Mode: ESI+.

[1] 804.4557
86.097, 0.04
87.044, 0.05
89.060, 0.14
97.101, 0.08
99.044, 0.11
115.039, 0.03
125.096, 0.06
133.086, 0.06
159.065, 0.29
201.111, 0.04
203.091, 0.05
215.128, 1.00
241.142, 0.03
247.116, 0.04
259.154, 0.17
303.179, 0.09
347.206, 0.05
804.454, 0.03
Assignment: Fragments with one fitting formula: 97.101 C7H13+, 89.060 C4H9O2+. Formula: undetermined. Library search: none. RT = 8.8 min

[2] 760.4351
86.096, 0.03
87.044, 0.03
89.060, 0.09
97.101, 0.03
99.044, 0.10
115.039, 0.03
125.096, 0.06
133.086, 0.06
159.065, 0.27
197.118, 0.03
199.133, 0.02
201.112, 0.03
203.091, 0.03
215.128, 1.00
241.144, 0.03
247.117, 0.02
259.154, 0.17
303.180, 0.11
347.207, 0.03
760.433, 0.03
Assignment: Fragments with one fitting formula: 133.086 C6H13O3+, 125.096 C8H13O+, 89.060 C4H9O2+. Formula: undetermined. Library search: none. RT = 8.8 min

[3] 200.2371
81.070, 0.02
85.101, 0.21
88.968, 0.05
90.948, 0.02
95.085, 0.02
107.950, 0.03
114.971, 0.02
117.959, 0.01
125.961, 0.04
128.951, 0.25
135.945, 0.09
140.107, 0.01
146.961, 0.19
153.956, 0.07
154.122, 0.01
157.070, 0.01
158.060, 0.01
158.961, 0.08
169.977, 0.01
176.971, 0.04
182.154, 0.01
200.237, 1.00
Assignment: Ion formula probably C13H30N+. The call may need more than this one scan. RT = 8.8 min
